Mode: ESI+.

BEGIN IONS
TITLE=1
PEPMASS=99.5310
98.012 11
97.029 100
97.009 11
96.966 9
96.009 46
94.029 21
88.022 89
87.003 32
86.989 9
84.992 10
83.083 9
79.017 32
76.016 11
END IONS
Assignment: Unassigned. Retention 3.9 min.

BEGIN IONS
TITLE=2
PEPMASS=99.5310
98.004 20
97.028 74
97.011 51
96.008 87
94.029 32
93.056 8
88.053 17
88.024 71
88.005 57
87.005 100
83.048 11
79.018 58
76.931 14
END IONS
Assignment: No annotation. Retention 4.9 min.

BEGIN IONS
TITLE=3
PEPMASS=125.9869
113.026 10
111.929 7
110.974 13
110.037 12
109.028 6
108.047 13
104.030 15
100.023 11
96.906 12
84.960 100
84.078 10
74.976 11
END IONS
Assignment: Likely inorganic or metal-containing ion. A better scan would help confirm this. Retention 4.2 min.

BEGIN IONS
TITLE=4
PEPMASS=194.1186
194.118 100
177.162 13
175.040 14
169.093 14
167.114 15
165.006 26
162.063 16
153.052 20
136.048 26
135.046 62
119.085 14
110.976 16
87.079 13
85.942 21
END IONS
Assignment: Tentative composition C11H16NO2+. Much of the strong signal is not assigned to this ion. Retention 3.8 min.

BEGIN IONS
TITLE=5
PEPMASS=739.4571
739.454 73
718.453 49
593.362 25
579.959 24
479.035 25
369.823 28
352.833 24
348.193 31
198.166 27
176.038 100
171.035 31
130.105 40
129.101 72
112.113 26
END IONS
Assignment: By mass alone: 112.113 C7H14N+. Retention 5.0 min.

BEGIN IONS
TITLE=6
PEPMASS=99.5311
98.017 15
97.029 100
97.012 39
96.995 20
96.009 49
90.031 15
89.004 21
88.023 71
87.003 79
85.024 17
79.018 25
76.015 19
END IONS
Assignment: No confident match or formula. Retention 4.4 min.

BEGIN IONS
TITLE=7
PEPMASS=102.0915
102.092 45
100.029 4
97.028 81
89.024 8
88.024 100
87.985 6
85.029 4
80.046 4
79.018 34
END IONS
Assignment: Not annotated. Retention 4.4 min.

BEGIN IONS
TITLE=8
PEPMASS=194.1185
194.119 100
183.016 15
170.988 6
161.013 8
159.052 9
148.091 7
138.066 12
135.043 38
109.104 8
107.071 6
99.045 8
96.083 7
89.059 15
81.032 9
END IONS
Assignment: Tentative composition C11H16NO2+. Retention 4.2 min.

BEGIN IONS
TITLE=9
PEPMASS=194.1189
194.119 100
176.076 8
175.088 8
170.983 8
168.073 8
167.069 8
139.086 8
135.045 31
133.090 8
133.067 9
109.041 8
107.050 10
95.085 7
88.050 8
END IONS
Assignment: Tentative composition C11H16NO2+. A better scan would help confirm this. Retention 4.7 min.

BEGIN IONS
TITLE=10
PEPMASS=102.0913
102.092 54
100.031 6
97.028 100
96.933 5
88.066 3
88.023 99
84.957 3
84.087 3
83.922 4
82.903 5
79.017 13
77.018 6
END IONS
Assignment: Tentative composition C5H12NO+. A better scan would help confirm this. Much of the strong signal is not assigned to this ion. Retention 4.9 min.

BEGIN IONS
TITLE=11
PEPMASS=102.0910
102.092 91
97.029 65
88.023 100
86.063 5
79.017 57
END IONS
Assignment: Tentative composition C5H12NO+. A better scan would help confirm this. Much of the strong signal is not assigned to this ion. Retention 4.9 min.

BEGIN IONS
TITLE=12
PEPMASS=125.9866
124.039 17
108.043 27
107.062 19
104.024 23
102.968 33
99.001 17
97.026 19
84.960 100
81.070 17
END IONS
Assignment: Likely inorganic or metal-containing ion. A better scan would help confirm this. Retention 4.0 min.

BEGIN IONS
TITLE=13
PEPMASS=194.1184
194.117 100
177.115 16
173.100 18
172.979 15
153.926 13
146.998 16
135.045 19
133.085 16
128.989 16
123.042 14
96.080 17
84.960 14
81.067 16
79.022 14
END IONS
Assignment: Ion formula C11H16NO2+; adduct and structure open. Retention 4.2 min.

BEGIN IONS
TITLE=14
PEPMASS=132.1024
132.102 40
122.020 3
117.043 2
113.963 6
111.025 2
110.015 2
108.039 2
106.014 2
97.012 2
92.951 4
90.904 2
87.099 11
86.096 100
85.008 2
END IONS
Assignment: Tentatively Leucine, CC(C)CC(N)C(=O)O or a related isomer (C6H13NO2, [M+H]+). Class: Carboxylic acids and derivatives. A better scan would help confirm this. Retention 5.0 min.
Peak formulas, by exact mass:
86.096: C5H12N+
132.102: C6H14NO2+ precursor
Structure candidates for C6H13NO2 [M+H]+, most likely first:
Leucine, CC(C)CC(N)C(=O)O 0.57
Isoleucine, CCC(C)C(N)C(=O)O 0.06
something else 0.37

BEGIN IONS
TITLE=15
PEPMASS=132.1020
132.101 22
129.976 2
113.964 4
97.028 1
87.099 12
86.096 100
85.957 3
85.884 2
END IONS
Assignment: C6H14NO2+; most likely C6H13NO2 as [M+H]+. No structure assigned. Class: Carboxylic acids and derivatives. A better scan would help confirm this. Retention 3.9 min.
Peak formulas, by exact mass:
86.096: C5H12N+
132.101: C6H14NO2+ precursor
Structure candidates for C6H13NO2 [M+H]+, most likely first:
2-(propylamino)propanoic acid, CCCNC(C)C(=O)O 0.08
Leucine, CC(C)CC(N)C(=O)O 0.07
something else 0.85

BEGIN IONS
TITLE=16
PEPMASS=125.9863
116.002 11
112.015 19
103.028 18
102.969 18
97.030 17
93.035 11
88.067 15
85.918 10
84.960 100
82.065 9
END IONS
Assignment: Likely inorganic or metal-containing ion. A better scan would help confirm this. Retention 4.0 min.

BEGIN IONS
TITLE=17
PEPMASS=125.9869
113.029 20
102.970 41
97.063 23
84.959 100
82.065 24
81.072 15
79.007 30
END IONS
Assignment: Likely inorganic or metal-containing ion. A better scan would help confirm this. Retention 4.1 min.

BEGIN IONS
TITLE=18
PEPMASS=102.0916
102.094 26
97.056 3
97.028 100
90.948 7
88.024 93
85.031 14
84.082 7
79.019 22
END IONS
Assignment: Tentative composition C5H12NO+. The call may need more than this one scan. Much of the strong signal is not assigned to this ion. Retention 4.3 min.

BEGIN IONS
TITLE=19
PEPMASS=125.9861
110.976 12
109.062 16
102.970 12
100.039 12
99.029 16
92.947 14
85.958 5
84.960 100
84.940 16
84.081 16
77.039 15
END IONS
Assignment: Reads as calcium adduct ion (CaC3H4NO2+). A better scan would help confirm this. Retention 4.8 min.

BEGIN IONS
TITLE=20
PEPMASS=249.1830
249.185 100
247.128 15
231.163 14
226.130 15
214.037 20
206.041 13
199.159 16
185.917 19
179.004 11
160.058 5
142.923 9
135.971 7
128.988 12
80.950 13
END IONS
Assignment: Ion formula C14H26NaO2+; adduct and structure open. Another ion of the same compound would help confirm this. Much of the strong signal is not assigned to this ion. Retention 4.6 min.

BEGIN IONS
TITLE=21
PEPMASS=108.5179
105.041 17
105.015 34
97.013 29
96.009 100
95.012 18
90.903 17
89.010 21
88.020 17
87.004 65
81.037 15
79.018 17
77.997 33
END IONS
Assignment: No confident match or formula. Retention 4.6 min.

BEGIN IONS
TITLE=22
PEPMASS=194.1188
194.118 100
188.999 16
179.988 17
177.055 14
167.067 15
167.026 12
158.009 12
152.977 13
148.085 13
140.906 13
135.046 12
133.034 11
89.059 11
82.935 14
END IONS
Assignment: Tentative composition C11H16NO2+. A better scan would help confirm this. Much of the strong signal is not assigned to this ion. Retention 4.7 min.

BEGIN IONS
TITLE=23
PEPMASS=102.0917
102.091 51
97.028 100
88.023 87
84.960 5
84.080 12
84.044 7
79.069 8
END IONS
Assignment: Tentative composition C5H12NO+. Much of the strong signal is not assigned to this ion. Retention 4.9 min.

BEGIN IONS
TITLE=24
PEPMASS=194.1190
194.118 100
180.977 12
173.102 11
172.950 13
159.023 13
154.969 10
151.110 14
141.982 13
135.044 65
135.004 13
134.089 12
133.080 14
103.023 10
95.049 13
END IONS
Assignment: Tentative composition C11H16NO2+. A better scan would help confirm this. Retention 4.0 min.

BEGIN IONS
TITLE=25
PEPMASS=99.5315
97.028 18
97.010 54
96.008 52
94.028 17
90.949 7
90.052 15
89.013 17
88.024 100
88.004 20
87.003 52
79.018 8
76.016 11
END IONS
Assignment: No confident match or formula. Retention 4.9 min.

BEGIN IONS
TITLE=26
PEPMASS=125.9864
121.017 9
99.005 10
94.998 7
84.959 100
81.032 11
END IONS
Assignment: Likely inorganic or metal-containing ion. A better scan would help confirm this. Retention 4.1 min.

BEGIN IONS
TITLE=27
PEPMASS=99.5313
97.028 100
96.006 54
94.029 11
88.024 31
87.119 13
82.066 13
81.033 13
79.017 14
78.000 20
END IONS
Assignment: Unknown. Retention 3.9 min.

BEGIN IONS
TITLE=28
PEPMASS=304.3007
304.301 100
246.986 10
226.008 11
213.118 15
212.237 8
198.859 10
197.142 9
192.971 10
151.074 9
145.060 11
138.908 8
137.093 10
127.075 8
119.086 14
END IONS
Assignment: Tentative composition C21H38N+. Retention 5.0 min.

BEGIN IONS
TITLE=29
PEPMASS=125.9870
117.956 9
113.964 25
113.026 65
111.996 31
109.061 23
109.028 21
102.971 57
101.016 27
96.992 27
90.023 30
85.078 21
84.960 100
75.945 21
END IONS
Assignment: Likely inorganic or metal-containing ion. A better scan would help confirm this. Retention 5.1 min.

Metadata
MS platform: maXis
Run type: blank
Project: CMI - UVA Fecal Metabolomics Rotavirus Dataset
Keywords: CMI, GNPS, Fecal, Metabolomics
